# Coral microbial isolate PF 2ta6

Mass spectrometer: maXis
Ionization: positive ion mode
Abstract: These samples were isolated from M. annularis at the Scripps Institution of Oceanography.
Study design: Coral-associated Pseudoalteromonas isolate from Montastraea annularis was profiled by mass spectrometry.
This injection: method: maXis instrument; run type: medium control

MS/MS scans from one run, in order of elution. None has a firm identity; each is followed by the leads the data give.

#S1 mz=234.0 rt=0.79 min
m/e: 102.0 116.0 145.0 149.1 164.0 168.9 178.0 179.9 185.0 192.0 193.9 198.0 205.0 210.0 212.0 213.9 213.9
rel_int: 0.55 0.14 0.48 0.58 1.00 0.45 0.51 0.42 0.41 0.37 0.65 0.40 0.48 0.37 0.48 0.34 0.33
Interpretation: Reads as inorganic or metal-containing ion.

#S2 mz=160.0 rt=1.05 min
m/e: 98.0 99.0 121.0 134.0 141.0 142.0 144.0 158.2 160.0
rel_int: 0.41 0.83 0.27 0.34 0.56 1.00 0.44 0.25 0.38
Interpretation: Reads as inorganic or metal-containing ion.

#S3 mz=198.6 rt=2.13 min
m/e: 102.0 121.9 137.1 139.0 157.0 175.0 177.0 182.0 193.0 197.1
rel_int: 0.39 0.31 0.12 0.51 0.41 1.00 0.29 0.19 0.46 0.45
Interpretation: Reads as inorganic or metal-containing ion.

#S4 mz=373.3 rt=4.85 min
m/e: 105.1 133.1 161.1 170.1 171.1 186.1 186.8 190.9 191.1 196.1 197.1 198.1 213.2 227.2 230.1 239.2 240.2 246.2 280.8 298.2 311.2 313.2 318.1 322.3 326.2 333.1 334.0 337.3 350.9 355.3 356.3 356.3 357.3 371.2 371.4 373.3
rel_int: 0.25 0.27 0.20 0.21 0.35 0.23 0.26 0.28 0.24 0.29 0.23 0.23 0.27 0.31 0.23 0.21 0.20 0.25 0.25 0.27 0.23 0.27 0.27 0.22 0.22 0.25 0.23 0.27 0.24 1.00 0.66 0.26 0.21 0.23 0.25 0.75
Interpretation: Tentative composition C24H37O3+.

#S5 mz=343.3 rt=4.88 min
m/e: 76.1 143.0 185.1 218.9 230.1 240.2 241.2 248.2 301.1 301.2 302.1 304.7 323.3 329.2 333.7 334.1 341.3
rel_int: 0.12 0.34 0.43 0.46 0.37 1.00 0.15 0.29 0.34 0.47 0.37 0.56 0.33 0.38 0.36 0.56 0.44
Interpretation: Tentative composition C19H39N2O3+.

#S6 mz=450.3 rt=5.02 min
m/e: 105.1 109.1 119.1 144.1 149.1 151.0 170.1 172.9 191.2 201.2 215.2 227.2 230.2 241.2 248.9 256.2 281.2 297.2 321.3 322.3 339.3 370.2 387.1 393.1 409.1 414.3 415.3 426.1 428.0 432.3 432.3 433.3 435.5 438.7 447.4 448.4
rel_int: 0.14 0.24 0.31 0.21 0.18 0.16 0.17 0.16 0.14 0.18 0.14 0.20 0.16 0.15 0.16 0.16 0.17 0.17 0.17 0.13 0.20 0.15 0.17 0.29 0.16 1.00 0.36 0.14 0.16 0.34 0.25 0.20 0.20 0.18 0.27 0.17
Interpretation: Tentative composition C26H44NO5+.

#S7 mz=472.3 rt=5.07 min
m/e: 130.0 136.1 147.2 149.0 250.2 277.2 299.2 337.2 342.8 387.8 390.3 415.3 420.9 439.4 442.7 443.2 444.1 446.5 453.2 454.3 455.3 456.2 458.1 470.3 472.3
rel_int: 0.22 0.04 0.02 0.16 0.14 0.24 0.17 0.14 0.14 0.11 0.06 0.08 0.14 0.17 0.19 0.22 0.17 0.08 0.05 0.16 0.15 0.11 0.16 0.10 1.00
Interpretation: Tentative composition C26H43NNaO5+. Another ion of the same compound would help confirm this.

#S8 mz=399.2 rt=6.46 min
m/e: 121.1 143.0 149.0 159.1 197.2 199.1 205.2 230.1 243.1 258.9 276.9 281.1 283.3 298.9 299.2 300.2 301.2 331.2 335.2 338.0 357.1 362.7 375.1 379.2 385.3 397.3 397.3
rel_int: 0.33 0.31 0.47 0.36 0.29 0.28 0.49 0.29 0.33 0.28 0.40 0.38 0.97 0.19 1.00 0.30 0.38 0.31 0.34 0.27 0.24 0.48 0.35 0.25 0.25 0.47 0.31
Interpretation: Tentative composition C18H40O7P+. This scan alone may not settle the call.

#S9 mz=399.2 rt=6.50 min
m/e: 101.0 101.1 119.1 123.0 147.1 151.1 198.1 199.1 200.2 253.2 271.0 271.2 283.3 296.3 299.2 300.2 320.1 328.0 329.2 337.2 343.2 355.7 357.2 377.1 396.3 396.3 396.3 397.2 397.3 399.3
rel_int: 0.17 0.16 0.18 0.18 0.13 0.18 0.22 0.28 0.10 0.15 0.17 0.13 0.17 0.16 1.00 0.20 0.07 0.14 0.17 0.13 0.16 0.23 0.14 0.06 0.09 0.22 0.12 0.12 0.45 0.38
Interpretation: [M+H]+ of C18H39O7P; best candidate, uncertain: Tri(butoxyethyl)phosphate, CCCCOCCOP(=O)(OCCOCCCC)OCCOCCCC.

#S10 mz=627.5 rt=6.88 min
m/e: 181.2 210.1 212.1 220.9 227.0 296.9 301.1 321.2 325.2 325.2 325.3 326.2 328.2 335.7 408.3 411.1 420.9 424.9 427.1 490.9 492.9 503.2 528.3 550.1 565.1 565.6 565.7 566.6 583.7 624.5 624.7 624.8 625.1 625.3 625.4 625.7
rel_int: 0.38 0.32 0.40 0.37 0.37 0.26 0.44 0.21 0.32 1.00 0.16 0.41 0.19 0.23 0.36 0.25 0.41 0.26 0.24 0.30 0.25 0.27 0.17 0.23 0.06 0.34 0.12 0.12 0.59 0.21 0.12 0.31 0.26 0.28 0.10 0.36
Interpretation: Ion formula C34H68NaO8+; adduct and structure open. Another ion of the same compound would help confirm this.

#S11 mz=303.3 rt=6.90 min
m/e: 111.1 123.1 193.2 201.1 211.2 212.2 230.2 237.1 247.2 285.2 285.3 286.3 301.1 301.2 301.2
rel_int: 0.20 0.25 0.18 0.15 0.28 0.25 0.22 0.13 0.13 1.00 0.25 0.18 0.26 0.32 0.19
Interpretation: A weak lead: MG 14:0, C17H34O4, [M+H]+.

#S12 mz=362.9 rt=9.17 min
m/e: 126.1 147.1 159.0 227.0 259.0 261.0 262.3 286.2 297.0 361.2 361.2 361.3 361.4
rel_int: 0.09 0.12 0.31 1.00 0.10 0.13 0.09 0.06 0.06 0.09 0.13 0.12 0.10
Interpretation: Reads as inorganic or metal-containing ion.

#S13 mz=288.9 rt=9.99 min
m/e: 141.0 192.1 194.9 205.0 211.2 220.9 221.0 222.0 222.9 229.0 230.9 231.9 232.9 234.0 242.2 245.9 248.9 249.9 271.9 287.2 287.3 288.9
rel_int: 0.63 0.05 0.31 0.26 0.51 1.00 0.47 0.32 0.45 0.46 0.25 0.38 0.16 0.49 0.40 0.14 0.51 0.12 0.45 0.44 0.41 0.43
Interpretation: Reads as inorganic or metal-containing ion.
